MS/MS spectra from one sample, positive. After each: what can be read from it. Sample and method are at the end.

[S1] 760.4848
strong (>30%): 97.101 [C7H13+] 125.096 189.112 [C9H17O4+] 227.128 [C12H19O4+] 293.211 [C18H29O3+]
medium (5-30%): 193.122 [C12H17O2+] 275.201 [C18H27O2+] 397.221 [C21H33O7+] 399.240 415.232 [C21H35O8+]
Interpretation: Likely formula C39H66O13 ([M+NH4]+, ion C39H70NO13+). Elutes at 347 s.

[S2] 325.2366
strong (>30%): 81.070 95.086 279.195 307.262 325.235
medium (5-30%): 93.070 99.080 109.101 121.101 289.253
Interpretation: Neutral losses: C2H6O to 279.195. Fragments with one fitting formula: 109.101 C8H13+, 99.080 C6H11O+, 95.086 C7H11+, 93.070 C7H9+, 81.070 C6H9+. Elutes at 351 s.

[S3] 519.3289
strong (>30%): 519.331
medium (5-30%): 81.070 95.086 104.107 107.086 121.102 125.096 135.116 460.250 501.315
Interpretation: Fragments with one fitting formula: 135.116 C10H15+, 107.086 C8H11+, 104.107 C5H14NO+, 95.086 C7H11+, 81.070 C6H9+. Elutes at 347 s.

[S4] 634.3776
strong (>30%): 83.086 [C6H11+] 97.101 [C7H13+] 125.096 189.112 [C9H17O4+] 213.112 [C11H17O4+] 227.128 [C12H19O4+] 383.207 [C20H31O7+] 429.249 [C22H37O8+] 443.263 [C23H39O8+] 599.343 [C31H51O11+ (loss of H2O + NH3)]
Interpretation: Likely formula C31H52O12 ([M+NH4]+, ion C31H56NO12+). Elutes at 348 s.

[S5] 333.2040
strong (>30%): 333.204 [C18H30NaO4+ precursor]
medium (5-30%): 81.070 [C6H9+] 95.085 [C7H11+] 107.086 [C8H11+] 109.101 [C8H13+] 119.085 [C9H11+] 121.101 147.117 [C11H15+] 149.096 [C10H13O+] 163.112 [C11H15O+]
Interpretation: Ion formula probably C18H30NaO4+. Elutes at 348 s.

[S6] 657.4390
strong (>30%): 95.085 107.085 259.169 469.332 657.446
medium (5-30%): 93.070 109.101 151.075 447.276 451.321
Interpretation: Fragments with one fitting formula: 109.101 C8H13+, 107.085 C8H11+, 95.085 C7H11+, 93.070 C7H9+. Tentative formulas, best first: C39H61O8+ 0.49; C38H62N2O5P+ 0.24. Elutes at 345 s.

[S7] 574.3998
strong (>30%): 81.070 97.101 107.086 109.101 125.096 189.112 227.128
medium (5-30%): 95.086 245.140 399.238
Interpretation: Fragments with one fitting formula: 109.101 C8H13+, 107.086 C8H11+, 97.101 C7H13+, 95.086 C7H11+, 81.070 C6H9+. Tentative formulas, best first: C32H58NNaO4P+ 0.08. Elutes at 351 s.

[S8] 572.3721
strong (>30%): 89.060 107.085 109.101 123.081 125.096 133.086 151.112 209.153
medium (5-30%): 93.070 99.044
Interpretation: Fragments with one fitting formula: 151.112 C10H15O+, 109.101 C8H13+, 107.085 C8H11+, 99.044 C5H7O2+, 93.070 C7H9+, 89.060 C4H9O2+. Tentative formulas, best first: C30H55NO7P+ 0.50. Elutes at 352 s.

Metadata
Organism listed for the study: Homo sapiens
Instrument: Q Exactive
Extract: ethanol
Material: surface swab
Setting: house
Title: Homechem LCMS data
